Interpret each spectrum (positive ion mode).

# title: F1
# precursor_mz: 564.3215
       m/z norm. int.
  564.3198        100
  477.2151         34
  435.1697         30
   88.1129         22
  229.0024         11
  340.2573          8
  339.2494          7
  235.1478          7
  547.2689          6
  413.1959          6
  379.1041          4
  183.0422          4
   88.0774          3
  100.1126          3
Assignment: Low-mass fragments fit 100.1126 C6H14N+, 88.1129 C5H14N+. No formula scored well. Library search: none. Retention 1.7 min.

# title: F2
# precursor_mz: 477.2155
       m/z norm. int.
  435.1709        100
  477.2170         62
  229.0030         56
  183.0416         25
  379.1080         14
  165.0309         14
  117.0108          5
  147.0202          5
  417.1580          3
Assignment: Mass differences fit C3H6 to 435.1709. Ion formula probably C22H39O7P2+. Class: Benzene and substituted derivatives. Confidence 0.74. Retention 1.7 min.

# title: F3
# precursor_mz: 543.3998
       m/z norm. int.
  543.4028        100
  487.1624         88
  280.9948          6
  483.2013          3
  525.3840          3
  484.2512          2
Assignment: Ion formula probably C32H56NaO5+. This ion alone may not settle the call. Retention 1.9 min.

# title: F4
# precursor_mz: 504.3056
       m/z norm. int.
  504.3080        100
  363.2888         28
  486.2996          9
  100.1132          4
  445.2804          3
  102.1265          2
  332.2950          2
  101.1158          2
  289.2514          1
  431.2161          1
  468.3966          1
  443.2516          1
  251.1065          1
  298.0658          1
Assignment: Mass differences fit C2H8NO4P to 363.2888. Tentatively the lipid LPE 20:3 (C25H46NO7P, [M+H]+). A better scan would help confirm this. Confidence 0.64. Retention 1.6 min.

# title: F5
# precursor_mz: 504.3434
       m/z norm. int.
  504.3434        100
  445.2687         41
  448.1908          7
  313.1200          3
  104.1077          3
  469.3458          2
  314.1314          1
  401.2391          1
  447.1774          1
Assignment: Mass differences fit C3H9N to 445.2687. Fragments: 445.2687 C21H43NaO6P+, 104.1077 C5H14NO+. Ion formula probably C24H52NNaO6P+. Class: Glycerophospholipids. Confidence 0.62. Retention 1.9 min.

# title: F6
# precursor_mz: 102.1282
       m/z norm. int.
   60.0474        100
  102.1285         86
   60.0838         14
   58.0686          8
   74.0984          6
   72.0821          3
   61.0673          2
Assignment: Ion formula probably C6H16N+. Retention 1.9 min.

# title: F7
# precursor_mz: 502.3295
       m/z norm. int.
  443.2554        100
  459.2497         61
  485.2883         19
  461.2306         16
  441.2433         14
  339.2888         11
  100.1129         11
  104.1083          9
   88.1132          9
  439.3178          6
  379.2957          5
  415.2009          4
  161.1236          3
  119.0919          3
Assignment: Mass differences fit C3H9N to 443.2554. Low-mass fragments fit 100.1129 C6H14N+. No formula scored well. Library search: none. Retention 1.9 min.

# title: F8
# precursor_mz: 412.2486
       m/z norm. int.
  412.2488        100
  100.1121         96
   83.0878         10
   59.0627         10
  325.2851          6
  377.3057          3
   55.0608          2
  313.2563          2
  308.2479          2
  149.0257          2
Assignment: Low-mass fragments fit 100.1121 C6H14N+. Ranked ion formulas (unconfirmed): C25H34NO4+ (38% of fragment height). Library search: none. Retention 2.0 min.

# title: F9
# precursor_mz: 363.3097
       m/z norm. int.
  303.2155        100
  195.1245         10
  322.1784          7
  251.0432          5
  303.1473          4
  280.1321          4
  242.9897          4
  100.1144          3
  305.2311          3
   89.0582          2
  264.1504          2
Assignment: Ion formula probably C20H43O5+. A better scan would help confirm this. Some main peaks are unassigned, so the spectrum may be mixed. Retention 1.8 min.

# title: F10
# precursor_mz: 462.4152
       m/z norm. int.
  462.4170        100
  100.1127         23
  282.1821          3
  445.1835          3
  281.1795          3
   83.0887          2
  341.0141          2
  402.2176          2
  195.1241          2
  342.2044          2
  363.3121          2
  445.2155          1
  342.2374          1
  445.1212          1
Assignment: Low-mass fragments fit 100.1127 C6H14N+. Ranked ion formulas (unconfirmed): C26H56NO5+ (26% of fragment height). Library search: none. Retention 1.7 min.

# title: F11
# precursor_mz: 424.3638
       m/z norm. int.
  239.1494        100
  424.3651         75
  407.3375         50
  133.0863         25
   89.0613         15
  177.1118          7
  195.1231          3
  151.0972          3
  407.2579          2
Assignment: Mass differences fit NH3 to 407.3375. Main product ions: 407.3375 C22H47O6+, 239.1494 C10H23O6+. [M+NH4]+ of C22H46O6; probably Laureth-5, CCCCCCCCCCCCOCCOCCOCCOCCOCCO or a near isomer. Class: Organooxygen compounds. Confidence 0.78. Retention 1.7 min.
Chance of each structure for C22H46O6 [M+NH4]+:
- Laureth-5, CCCCCCCCCCCCOCCOCCOCCOCCOCCO, p=0.78
- CCCCCCCCCCC(C)OCCOCCOCCOCCOCCO, p=0.04
- none of these, p=0.18

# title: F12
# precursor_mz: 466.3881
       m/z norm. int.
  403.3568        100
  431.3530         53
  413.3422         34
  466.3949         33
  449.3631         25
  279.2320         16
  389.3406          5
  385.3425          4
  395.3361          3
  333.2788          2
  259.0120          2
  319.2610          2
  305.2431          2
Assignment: Mass differences fit NH3 to 449.3631, H2O + NH3 to 431.3530. Fragment formulas: 431.3530 C28H47O3+, 413.3422 C28H45O2+, 403.3568 C27H47O2+. Tentatively the lipid FA 28:4;O2 (C28H48O4, [M+NH4]+). Confidence 0.59. Retention 2.0 min.

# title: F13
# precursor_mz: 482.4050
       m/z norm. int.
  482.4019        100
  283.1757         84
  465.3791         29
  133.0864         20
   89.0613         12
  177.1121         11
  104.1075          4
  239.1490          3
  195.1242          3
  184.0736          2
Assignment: Mass differences fit NH3 to 465.3791. Low-mass fragments fit 133.0864 C6H13O3+. Often a marker: 133.0864 (polyethylene glycol unit); isomers are possible. No formula scored well. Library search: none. Retention 2.0 min.

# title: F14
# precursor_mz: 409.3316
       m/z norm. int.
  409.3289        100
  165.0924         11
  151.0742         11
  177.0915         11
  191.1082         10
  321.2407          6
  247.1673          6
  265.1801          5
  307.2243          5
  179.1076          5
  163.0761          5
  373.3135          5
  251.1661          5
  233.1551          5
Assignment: No formula scored well. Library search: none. Retention 1.9 min.

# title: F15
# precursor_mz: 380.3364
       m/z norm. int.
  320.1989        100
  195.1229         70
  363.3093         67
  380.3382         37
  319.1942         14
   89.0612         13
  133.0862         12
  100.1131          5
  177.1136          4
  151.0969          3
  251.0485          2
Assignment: Mass differences fit NH3 to 363.3093. Fragment formulas: 363.3093 C20H43O5+, 195.1229 C8H19O5+. The ion is C20H46NO5+. Class: Organooxygen compounds. Confidence 0.99. Retention 1.8 min.

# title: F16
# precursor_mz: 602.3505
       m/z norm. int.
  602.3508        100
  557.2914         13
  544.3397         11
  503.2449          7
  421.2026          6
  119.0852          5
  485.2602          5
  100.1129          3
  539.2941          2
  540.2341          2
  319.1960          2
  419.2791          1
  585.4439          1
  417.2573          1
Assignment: Mass differences fit C2H7N to 557.2914. Low-mass fragments fit 119.0852 C9H11+, 100.1129 C6H14N+. No formula scored well. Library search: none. Retention 1.8 min.

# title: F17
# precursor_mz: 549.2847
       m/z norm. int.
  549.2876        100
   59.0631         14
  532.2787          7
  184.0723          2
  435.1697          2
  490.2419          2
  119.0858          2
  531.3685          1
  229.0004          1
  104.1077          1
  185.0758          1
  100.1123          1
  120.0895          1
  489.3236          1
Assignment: Low-mass fragments fit 119.0858 C9H11+, 104.1077 C5H14NO+. No formula scored well. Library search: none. Retention 1.9 min.

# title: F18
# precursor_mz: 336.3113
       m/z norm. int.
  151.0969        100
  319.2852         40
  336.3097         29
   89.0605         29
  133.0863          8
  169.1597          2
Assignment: Mass differences fit NH3 to 319.2852. Fragments: 319.2852 C18H39O4+, 151.0969 C6H15O4+. [M+NH4]+ of C18H38O4; probably Triethylene Glycol Monododecyl Ether, CCCCCCCCCCCCOCCOCCOCCO or a near isomer. Class: Organooxygen compounds. Confidence 0.70. Retention 1.8 min.
Chance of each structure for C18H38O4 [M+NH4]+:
- Triethylene Glycol Monododecyl Ether, CCCCCCCCCCCCOCCOCCOCCO, p=0.70
- 2-[2-[2-(10-methylundecoxy)ethoxy]ethoxy]ethanol, CC(C)CCCCCCCCCOCCOCCOCCO, p=0.06
- 2-[2-[2-(3-methylundecoxy)ethoxy]ethoxy]ethanol, CCCCCCCCC(C)CCOCCOCCOCCO, p=0.05
- 2-[2-[2-(9-methylundecoxy)ethoxy]ethoxy]ethanol, CCC(C)CCCCCCCCOCCOCCOCCO, p=0.04
- 2-[2-[2-(5-methylundecoxy)ethoxy]ethoxy]ethanol, CCCCCCC(C)CCCCOCCOCCOCCO, p=0.03
- none of these, p=0.12

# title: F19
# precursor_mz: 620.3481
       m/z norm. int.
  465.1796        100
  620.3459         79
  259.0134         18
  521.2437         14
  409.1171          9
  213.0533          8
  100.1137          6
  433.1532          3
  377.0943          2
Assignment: Ranked ion formulas (unconfirmed): C30H56NO8P2+ (90% of fragment height). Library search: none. Retention 1.9 min.

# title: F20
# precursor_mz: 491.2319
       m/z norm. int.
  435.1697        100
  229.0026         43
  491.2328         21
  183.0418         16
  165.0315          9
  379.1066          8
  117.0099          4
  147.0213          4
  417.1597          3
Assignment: Mass differences fit C4H8 to 435.1697. Ion formula probably C23H41O7P2+. Class: Benzene and substituted derivatives. Confidence 0.59. Retention 1.8 min.

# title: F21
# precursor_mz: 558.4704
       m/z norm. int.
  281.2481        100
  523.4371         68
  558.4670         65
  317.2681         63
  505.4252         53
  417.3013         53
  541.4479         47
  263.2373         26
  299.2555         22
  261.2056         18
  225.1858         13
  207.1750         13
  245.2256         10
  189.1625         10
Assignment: Ranked ion formulas (unconfirmed): C32H64NO6+ (66% of fragment height). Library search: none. Retention 1.9 min.

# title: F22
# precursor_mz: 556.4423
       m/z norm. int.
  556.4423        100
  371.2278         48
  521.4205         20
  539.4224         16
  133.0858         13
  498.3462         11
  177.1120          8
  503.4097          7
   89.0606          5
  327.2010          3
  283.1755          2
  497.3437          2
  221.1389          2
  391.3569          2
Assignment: Fragment formulas: 371.2278 C16H35O9+, 327.2010 C14H31O8+, 283.1755 C12H27O7+, 177.1120 C8H17O4+, 133.0858 C6H13O3+, 89.0606 C4H9O2+. Tentatively Octaethylene glycol monododecyl ether, CCCCCCCCCCCCOCCOCCOCCOCCOCCOCCOCCOCCO or a related isomer (C28H58O9, [M+NH4]+). Class: Organooxygen compounds. Confidence 0.60. Retention 1.6 min.
Chance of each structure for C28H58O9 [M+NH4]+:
- Octaethylene glycol monododecyl ether, CCCCCCCCCCCCOCCOCCOCCOCCOCCOCCOCCOCCO, p=0.60
- CCCCCCCCCCC(C)OCCOCCOCCOCCOCCOCCOCCOCCO (in silico), p=0.03
- none of these, p=0.37

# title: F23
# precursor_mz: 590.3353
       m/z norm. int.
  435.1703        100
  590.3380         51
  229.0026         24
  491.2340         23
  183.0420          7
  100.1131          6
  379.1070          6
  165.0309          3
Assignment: Low-mass fragments fit 100.1131 C6H14N+. Ranked ion formulas (unconfirmed): C29H54NO7P2+ (100% of fragment height). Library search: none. Retention 1.9 min.

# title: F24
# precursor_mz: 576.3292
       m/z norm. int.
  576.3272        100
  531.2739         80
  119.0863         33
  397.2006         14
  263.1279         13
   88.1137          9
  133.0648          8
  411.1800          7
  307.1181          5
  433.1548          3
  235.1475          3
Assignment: Mass differences fit C2H7N to 531.2739. Ranked ion formulas (unconfirmed): C28H51NO9P+ (86% of fragment height). If right, neutral C28H50NO9P, [M+H]+. Assuming C28H51NO9P+: assigned ions: 531.2739 C26H44O9P+, 119.0863 C9H11+. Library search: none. Retention 2.0 min.

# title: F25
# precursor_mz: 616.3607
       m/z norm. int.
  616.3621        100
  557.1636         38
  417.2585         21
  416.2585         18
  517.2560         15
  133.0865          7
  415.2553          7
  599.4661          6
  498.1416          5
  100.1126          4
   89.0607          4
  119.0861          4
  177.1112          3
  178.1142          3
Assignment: Ion formula probably C29H56NNaO9P+. This ion alone may not settle the call. Retention 1.9 min.

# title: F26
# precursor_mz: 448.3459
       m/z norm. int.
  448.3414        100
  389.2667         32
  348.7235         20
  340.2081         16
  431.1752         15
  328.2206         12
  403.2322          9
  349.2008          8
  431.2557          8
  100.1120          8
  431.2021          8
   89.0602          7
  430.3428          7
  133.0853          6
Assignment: Low-mass fragments fit 100.1120 C6H14N+, 89.0602 C4H9O2+. Often a marker: 89.0602 (polyethylene glycol unit); isomers are possible. No formula scored well. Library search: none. Retention 1.7 min.

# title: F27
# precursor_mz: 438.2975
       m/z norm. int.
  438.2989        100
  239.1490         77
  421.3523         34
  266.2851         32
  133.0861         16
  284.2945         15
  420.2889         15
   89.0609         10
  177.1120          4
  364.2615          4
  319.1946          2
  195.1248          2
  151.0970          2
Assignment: Mass differences fit H2O to 420.2889. Main product ions: 420.2889 C21H43NO5P+, 364.2615 C18H39NO4P+, 284.2945 C18H38NO+, 266.2851 C18H36N+. Ion formula probably C21H45NO6P+. Retention 2.0 min.

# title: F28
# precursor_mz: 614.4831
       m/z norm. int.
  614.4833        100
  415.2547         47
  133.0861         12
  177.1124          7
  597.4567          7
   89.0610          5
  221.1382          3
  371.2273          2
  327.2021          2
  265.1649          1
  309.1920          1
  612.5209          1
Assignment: Mass differences fit NH3 to 597.4567. Ion C31H68NO10+, likely [M+NH4]+ of C31H64O10; structure open. Confidence 0.85. Retention 1.9 min.
Chance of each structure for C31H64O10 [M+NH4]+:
- CCCCCCCCCCCCCOCCOCCOCCOCCOCCOCCOCCOCCOCCO, p=0.05
- CCCCCCCC(CCCCC)OCCOCCOCCOCCOCCOCCOCCOCCOCCO, p=0.05
- CCCCCCCCCCCC(C)OCCOCCOCCOCCOCCOCCOCCOCCOCCO (in silico), p=0.03
- none of these, p=0.87

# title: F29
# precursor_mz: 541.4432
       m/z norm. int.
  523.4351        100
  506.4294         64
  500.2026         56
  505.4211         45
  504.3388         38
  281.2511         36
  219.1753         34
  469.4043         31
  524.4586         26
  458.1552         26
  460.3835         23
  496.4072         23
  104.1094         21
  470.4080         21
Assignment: Mass differences fit H2O to 523.4351, 2 H2O to 505.4211. Ion formula probably C32H61O6+. A better scan would help confirm this. Retention 1.8 min.

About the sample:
Species: Homo sapiens
Method: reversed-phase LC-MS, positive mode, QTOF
Clinical group: scleroderma with PAH
Treatment: peak exercise
Material: plasma
Dataset: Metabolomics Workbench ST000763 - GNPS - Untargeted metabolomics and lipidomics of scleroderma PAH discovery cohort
